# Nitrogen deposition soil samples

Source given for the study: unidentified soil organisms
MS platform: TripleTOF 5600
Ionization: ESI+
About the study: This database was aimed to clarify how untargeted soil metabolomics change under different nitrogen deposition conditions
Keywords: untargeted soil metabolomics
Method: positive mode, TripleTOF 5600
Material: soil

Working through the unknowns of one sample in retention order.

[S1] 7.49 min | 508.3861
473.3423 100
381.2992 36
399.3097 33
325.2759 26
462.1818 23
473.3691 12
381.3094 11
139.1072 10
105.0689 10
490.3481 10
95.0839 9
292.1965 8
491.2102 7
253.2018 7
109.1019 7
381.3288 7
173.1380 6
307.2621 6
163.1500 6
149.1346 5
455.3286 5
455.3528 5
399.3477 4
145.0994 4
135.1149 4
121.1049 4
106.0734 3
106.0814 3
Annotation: Ion formula C26H54NO8+; adduct and structure open. A better scan would help confirm this.

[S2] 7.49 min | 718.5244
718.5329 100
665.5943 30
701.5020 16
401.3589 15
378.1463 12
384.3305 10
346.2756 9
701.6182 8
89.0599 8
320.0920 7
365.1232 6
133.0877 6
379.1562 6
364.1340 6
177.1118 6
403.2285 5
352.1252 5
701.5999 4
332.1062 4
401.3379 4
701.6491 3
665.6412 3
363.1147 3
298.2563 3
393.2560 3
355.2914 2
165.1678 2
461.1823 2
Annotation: Mass differences fit NH3 to 701.5020. Fragments with one fitting formula: 89.0599 C4H9O2+. Possible markers: 89.0599 (polyethylene glycol unit).

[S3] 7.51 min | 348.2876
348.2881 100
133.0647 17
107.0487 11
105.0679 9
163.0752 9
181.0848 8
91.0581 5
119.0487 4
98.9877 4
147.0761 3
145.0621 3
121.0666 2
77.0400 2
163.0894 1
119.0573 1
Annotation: Best ion formula, uncertain: C20H39NNaO2+. Another ion of the same compound would help confirm this.

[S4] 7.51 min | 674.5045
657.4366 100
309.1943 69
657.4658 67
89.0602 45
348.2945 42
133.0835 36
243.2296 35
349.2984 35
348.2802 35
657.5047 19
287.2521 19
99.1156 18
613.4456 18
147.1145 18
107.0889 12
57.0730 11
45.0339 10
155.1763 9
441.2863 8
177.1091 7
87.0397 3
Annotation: Best ion formula, uncertain: C33H72NO12+. The call may need more than this one scan.

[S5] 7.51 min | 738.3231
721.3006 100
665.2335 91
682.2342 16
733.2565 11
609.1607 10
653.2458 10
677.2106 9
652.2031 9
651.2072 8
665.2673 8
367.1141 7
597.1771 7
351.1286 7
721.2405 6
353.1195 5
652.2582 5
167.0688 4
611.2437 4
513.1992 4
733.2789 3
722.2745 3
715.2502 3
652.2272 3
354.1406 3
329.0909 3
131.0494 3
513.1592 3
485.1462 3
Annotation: Mass differences fit NH3 to 721.3006. Ranked ion formulas (unconfirmed): C38H48N3O12+ (70% of fragment height).

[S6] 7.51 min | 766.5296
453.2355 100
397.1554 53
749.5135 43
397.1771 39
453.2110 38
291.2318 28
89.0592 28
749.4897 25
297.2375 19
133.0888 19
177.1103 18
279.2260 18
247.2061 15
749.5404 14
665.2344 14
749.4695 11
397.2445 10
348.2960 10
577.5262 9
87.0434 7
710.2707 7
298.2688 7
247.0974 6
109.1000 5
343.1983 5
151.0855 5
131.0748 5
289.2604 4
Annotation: Best ion formula, uncertain: C39H76NO13+. A better scan would help confirm this.

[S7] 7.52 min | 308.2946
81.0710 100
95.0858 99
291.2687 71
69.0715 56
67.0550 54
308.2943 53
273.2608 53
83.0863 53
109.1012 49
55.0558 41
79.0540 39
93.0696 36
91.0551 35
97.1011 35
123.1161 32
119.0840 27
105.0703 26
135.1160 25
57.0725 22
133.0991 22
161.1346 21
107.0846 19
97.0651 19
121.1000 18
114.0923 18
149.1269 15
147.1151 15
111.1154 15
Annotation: Mass differences fit NH3 to 291.2687. Ion C20H38NO+, likely [M+H]+ of C20H37NO; structure open.

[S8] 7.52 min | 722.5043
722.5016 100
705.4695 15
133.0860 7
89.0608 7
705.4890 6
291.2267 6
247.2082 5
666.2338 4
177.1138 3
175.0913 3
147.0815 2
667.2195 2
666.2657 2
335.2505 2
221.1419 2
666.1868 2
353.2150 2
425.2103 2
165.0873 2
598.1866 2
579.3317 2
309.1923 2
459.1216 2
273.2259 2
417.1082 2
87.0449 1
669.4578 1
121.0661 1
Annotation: Ion formula C37H72NO12+; adduct and structure open.

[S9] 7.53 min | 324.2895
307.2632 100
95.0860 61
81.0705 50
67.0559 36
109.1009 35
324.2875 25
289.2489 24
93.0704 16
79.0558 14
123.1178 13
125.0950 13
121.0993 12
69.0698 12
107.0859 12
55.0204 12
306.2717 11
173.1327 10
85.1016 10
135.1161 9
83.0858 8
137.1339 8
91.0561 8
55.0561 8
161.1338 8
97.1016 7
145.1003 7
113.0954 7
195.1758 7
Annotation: Mass differences fit NH3 to 307.2632. Ion C20H38NO2+, likely [M+NH4]+ of C20H34O2; structure open.

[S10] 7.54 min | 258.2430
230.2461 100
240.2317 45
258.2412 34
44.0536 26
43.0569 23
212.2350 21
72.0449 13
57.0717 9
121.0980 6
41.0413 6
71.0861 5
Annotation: Mass differences fit H2O to 240.2317. Ion formula C15H32NO2+; adduct and structure open. A better scan would help confirm this.

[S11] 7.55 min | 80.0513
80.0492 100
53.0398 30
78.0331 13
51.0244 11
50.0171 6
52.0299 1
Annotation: Mass differences fit HCN to 53.0398. Ion formula C5H6N+; adduct and structure open.

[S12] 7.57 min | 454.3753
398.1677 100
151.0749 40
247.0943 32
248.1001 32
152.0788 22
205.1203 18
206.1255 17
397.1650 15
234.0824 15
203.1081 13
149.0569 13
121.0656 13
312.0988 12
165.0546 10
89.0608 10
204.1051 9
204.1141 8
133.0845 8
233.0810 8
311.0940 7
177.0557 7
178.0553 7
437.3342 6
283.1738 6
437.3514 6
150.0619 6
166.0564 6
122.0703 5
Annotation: Best ion formula, uncertain: C23H52NO7+. A better scan would help confirm this. Much of the strong signal is not assigned to this ion.

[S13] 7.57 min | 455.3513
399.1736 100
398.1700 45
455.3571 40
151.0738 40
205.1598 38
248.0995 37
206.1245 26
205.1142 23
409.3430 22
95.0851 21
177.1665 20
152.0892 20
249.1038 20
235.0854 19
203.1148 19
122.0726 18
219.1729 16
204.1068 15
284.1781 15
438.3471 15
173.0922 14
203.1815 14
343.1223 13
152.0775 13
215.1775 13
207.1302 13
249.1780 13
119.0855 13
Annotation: Ion formula C30H47O3+; adduct and structure open. Much of the strong signal is not assigned to this ion.

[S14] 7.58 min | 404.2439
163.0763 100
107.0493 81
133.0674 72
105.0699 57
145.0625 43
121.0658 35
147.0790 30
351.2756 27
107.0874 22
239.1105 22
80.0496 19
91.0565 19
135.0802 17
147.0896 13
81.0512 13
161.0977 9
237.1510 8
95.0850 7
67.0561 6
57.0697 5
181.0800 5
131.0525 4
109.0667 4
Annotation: Ion C23H34NO5+, likely [M+H]+ of C23H33NO5; structure open.

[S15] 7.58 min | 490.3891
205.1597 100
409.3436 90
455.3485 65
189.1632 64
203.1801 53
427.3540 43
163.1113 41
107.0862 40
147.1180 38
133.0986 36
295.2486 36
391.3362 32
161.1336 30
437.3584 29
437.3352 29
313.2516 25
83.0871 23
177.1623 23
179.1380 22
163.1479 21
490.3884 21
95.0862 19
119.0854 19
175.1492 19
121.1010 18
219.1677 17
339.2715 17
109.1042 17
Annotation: [M+NH4]+ of C30H48O4; probably Maslinic acid, CC1(C)CCC2(C(=O)O)CCC3(C)C(=CCC4C5(C)CC(O)C(O)C(C)(C)C5CCC43C)C2C1 or a near isomer. Class: Prenol lipids.
Possible structures for C30H48O4 [M+NH4]+ (probability): Corosolic acid, CC1CCC2(C(=O)O)CCC3(C)C(=CCC4C5(C)CC(O)C(O)C(C)(C)C5CCC43C)C2C1C, p=0.30; Maslinic acid, CC1(C)CCC2(C(=O)O)CCC3(C)C(=CCC4C5(C)CC(O)C(O)C(C)(C)C5CCC43C)C2C1, p=0.30; Hederagenin, CC1(C)CCC2(C(=O)O)CCC3(C)C(=CCC4C5(C)CCC(O)C(C)(CO)C5CCC43C)C2C1, p=0.05; not listed, p=0.35
